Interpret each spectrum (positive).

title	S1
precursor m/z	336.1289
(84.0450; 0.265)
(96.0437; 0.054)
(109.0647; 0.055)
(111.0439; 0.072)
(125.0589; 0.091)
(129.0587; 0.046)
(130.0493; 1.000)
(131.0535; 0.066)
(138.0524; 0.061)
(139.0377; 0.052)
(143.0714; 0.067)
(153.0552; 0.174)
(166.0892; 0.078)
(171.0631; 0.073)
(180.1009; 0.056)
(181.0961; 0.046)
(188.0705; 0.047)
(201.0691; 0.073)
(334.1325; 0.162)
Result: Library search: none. Formula: undetermined. Fragments with one fitting formula: 130.0493 C5H8NO3+, 84.0450 C4H6NO+. Often a marker: 84.0450 (glutamate or glutamine fragment); isomers are possible. Elutes at 0.4 min.

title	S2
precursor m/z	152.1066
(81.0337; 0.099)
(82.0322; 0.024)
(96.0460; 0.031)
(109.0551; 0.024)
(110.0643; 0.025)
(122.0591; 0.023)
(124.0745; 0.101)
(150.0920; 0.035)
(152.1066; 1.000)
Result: Likely formula C9H13NO ([M+H]+, ion C9H14NO+). Elutes at 1.5 min.
Peaks: 152.1066 = precursor; 124.0745 = C7H10NO+ (C2H4 lost); 122.0591 = C7H8NO+ (C2H6 lost); 81.0337 = C5H5O+ (C4H9N lost)

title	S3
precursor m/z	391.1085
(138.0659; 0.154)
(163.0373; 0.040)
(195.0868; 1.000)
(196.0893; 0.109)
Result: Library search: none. Candidate ion formulas, none certain: C17H19N4O5S+ (100% of fragment height). Elutes at 2.1 min.

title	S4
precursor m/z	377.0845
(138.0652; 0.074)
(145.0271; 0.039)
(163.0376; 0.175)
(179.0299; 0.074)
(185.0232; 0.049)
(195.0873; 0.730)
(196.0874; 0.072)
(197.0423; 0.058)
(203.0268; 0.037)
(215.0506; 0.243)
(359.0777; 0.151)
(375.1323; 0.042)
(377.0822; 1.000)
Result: The ion is C16H18NaO9+. Elutes at 2.1 min.

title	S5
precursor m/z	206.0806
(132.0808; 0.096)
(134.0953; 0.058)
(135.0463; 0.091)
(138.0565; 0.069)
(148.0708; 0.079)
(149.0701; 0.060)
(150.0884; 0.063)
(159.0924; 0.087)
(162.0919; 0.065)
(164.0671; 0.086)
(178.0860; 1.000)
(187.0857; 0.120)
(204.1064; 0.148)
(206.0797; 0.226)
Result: Likely formula C11H11NO3 ([M+H]+, ion C11H12NO3+). This scan alone may not settle the call. Elutes at 3.3 min.
Peaks: 206.0797 = precursor; 178.0860 = C10H12NO2+ (CO lost); 162.0919 = C10H12NO+ (CO2 lost); 134.0953 = C9H12N+ (C2O3 lost); 132.0808 = C9H10N+ (C2H2O3 lost)

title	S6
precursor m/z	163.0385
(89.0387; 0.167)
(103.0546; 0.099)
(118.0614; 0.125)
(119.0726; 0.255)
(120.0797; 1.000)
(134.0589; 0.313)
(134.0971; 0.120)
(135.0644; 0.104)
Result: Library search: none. Formula: undetermined. Mass differences fit C2H2O3 to 89.0387. Fragments with one fitting formula: 103.0546 C8H7+, 89.0387 C7H5+. Elutes at 4.1 min.

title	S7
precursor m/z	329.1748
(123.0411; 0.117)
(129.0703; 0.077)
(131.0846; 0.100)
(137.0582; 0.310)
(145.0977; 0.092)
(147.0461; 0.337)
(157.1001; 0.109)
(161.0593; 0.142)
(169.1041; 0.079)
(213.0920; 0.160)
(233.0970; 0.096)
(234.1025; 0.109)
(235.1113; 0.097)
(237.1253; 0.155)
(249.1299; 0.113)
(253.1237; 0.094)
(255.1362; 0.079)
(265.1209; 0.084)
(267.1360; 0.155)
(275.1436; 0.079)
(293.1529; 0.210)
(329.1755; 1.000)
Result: Likely formula C20H24O4 ([M+H]+, ion C20H25O4+). Elutes at 4.4 min.
Peaks: 329.1755 = precursor; 293.1529 = C20H21O2+ (2 H2O lost); 275.1436 = C20H19O+ (3 H2O lost); 267.1360 = C18H19O2+ (C2H6O2 lost); 265.1209 = C18H17O2+ (C2H8O2 lost); 255.1362 = C17H19O2+ (C3H6O2 lost); 237.1253 = C17H17O+ (C3H8O3 lost); 235.1113 = C17H15O+ (C3H10O3 lost); 234.1025 = C17H14O+•; 233.0970 = C17H13O+ (C3H12O3 lost); 213.0920 = C14H13O2+; 161.0593 = C10H9O2+; 157.1001 = C12H13+; 137.0582 = C8H9O2+; 131.0846 = C10H11+; 129.0703 = C10H9+

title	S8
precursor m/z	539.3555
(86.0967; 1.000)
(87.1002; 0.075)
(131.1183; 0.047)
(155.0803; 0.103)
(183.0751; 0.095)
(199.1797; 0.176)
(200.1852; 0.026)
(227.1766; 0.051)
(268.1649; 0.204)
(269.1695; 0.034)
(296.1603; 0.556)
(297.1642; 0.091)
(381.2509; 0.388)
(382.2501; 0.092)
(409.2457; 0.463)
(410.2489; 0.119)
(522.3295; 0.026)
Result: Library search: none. Formula: undetermined. Fragments with one fitting formula: 86.0967 C5H12N+. Often a marker: 86.0967 (leucine or isoleucine immonium); isomers are possible. Elutes at 4.5 min.

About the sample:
Species: Coffea arabica
Mass spectrometer: maXis
Study design: Coffee products (ground, whole-bean and brewed) were profiled by untargeted LC-MS/MS as part of a food metabolomics class project. The design compares solid coffee extracts with brewed liquid coffee extracts across commercial products.
Coffee form: ground
Method: C18 reverse phase UHPLC, maXis Impact HD, ESI positive
Material: brewed liquid coffee
Extract: ethanol-water (9:1)
Latitude and longitude as deposited: 32.87 N, 117.23 W
Data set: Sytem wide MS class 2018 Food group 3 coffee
